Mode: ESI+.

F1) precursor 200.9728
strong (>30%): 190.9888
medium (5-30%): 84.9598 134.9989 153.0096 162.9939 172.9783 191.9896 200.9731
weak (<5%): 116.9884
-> Probably not a sample metabolite as such: calcium adduct ion, CaC8H3NO3+. (p = 0.93). Retention time: 0.2 min.

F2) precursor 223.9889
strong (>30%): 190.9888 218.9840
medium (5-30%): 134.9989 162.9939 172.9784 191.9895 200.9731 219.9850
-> Reads as metal adduct ion. (p = 0.58). Retention time: 0.2 min.

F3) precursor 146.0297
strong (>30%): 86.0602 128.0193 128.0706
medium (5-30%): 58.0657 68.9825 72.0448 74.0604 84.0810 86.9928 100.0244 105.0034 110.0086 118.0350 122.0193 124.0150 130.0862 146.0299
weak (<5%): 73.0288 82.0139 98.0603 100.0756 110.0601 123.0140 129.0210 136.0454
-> Probably not a sample metabolite as such: magnesium adduct ion, MgC3H8NO4+. This scan alone may not settle the call. (p = 0.94). Retention time: 0.2 min.

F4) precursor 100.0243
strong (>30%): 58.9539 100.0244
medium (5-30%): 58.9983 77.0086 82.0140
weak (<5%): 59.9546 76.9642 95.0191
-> Probably not a sample metabolite as such: magnesium adduct ion, MgC2H6NO2+. (p = 0.74). Retention time: 0.2 min.

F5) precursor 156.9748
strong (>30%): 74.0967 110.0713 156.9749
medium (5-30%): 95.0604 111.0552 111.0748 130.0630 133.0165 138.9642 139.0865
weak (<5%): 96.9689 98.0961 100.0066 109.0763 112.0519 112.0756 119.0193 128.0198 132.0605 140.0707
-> Losses from the precursor: H2O to 138.9642. Retention time: 0.2 min.

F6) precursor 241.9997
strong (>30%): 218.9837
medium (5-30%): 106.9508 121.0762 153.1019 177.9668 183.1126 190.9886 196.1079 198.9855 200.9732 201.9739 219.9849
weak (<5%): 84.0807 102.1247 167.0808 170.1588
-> Reads as inorganic or metal-containing ion. (p = 0.80). Retention time: 0.3 min.

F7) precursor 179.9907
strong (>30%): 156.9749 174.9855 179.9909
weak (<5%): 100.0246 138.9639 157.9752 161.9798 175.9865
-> Reads as inorganic or metal-containing ion. (p = 0.80). Retention time: 0.3 min.

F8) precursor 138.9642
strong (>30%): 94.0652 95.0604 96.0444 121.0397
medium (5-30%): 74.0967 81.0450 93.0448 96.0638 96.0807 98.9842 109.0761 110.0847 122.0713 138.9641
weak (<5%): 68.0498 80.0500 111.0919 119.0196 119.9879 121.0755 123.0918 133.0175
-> Unknown. Retention time: 0.3 min.

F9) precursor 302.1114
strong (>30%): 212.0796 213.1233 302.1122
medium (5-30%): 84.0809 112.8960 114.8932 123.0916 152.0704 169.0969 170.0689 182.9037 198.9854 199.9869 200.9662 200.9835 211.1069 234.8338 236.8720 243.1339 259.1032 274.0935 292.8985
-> Losses from the precursor: C5H8O4 to 170.0689. Fragments with one fitting formula: 169.0969 C8H13N2O2+, 152.0704 C8H10NO2+, 123.0916 C7H11N2+, 84.0809 C5H10N+. Retention time: 0.3 min.

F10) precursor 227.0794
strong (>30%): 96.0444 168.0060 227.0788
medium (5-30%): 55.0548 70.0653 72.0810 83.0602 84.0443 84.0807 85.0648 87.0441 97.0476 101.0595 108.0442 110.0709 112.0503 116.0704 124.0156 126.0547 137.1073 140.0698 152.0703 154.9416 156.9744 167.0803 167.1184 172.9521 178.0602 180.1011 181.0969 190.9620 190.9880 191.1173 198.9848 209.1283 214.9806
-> Likely formula C8H16N2O3 ([M+K]+, ion C8H16KN2O3+). Another ion of the same compound would help confirm this. (p = 0.76). Retention time: 0.3 min.
Assigned peaks: 227.0788 precursor; 168.0060 C5H7KNO3+; 152.0703 C8H10NO2+; 140.0698 C7H10NO2+; 137.1073 C8H13N2+; 126.0547 C6H8NO2+; 124.0156 C4H7KNO+; 116.0704 C5H10NO2+; 108.0442 C6H6NO+; 101.0595 C5H9O2+; 96.0444 C5H6NO+; 87.0441 C4H7O2+; 85.0648 C5H9O+; 84.0807 C5H10N+; 84.0443 C4H6NO+; 83.0602 C4H7N2+; 72.0810 C4H10N+; 70.0653 C4H8N+; 55.0548 C4H7+

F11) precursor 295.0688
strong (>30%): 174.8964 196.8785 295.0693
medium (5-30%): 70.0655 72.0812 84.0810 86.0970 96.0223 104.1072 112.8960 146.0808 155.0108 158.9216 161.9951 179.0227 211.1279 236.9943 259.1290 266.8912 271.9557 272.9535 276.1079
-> Fragments with one fitting formula: 104.1072 C5H14NO+, 84.0810 C5H10N+, 72.0812 C4H10N+, 70.0655 C4H8N+. Commonly read as 104.1072 (choline), though other structures fit. Retention time: 0.3 min.

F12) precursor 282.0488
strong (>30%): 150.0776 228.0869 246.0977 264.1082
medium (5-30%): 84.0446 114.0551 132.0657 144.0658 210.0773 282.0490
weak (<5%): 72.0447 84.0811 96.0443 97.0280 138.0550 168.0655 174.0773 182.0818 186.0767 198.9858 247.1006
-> Fragments with one fitting formula: 150.0776 C6H8N5+, 144.0658 C6H10NO3+, 132.0657 C5H10NO3+, 114.0551 C5H8NO2+, 84.0446 C4H6NO+. Retention time: 0.3 min.

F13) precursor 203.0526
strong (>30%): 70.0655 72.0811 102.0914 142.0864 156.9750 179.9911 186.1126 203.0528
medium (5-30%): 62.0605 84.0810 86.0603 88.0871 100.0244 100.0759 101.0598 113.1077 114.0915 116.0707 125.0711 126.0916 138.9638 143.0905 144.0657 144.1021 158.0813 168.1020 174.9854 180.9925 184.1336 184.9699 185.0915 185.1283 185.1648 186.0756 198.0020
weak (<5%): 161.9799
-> Fragments with one fitting formula: 101.0598 C5H9O2+. Retention time: 0.3 min.

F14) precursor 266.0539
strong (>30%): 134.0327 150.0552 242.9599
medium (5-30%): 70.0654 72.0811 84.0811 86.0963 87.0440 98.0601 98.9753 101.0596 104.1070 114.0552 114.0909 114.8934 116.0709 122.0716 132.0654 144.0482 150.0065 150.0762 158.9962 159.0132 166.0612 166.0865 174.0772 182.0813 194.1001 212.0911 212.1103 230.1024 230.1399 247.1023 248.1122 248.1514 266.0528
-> [M+K]+ of C9H13N3O4; best candidate, uncertain: Deoxycytidine, N=c1ccn(C2CC(O)C(CO)O2)c(O)n1. (p = 0.56). Retention time: 0.3 min.
Possible structures for C9H13N3O4 [M+K]+ (probability): Deoxycytidine, N=c1ccn(C2CC(O)C(CO)O2)c(O)n1 (0.56); something else (0.44)
Assigned peaks: 266.0528 precursor; 182.0813 C9H12NO3+; 174.0772 C7H12NO4+; 166.0865 C9H12NO2+; 166.0612 C7H8N3O2+; 158.9962 C6H4KN2O+; 150.0762 C5H12NO4+; 150.0552 C8H8NO2+; 150.0065 C4H5KN3O+; 132.0654 C5H10NO3+; 122.0716 C6H8N3+; 116.0709 C5H10NO2+; 114.0909 C6H12NO+; 114.0552 C5H8NO2+; 101.0596 C5H9O2+; 98.0601 C5H8NO+; 87.0440 C4H7O2+; 86.0963 C5H12N+; 84.0811 C5H10N+; 72.0811 C4H10N+; 70.0654 C4H8N+

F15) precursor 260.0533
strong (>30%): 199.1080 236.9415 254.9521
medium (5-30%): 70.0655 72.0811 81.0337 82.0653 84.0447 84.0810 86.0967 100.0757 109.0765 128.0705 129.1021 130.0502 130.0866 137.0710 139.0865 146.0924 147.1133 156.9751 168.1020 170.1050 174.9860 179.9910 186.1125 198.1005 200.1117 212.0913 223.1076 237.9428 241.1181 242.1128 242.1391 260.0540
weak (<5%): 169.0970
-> Fragments with one fitting formula: 130.0502 C5H8NO3+, 109.0765 C6H9N2+, 100.0757 C5H10NO+, 84.0447 C4H6NO+, 82.0653 C5H8N+, 81.0337 C5H5O+, 72.0811 C4H10N+, 70.0655 C4H8N+. Retention time: 0.3 min.

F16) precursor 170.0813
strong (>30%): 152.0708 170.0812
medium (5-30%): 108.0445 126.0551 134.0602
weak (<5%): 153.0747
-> [M+H]+ of C8H11NO3, probably pyridoxine, Cc1ncc(CO)c(CO)c1O. Class: Pyridines and derivatives. (p = 0.80). Retention time: 0.3 min.
Possible structures for C8H11NO3 [M+H]+ (probability): pyridoxine, Cc1ncc(CO)c(CO)c1O (0.80); something else (0.20)
Assigned peaks: 170.0812 precursor; 152.0708 C8H10NO2+; 134.0602 C8H8NO+; 126.0551 C6H8NO2+; 108.0445 C6H6NO+

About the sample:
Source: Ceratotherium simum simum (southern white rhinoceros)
Acquired on: Q Exactive
Preparation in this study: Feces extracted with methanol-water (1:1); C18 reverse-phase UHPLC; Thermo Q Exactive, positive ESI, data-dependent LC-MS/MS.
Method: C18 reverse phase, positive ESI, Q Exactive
Sex: female
Setting: zoo
Latitude and longitude as deposited: 32.88 N, 117.23 W
Material: feces
Health: healthy
Extract: methanol-water (1:1)
Title: SD Zoo - Rhino fecal samples 2019
Keywords: Rhino, fecal
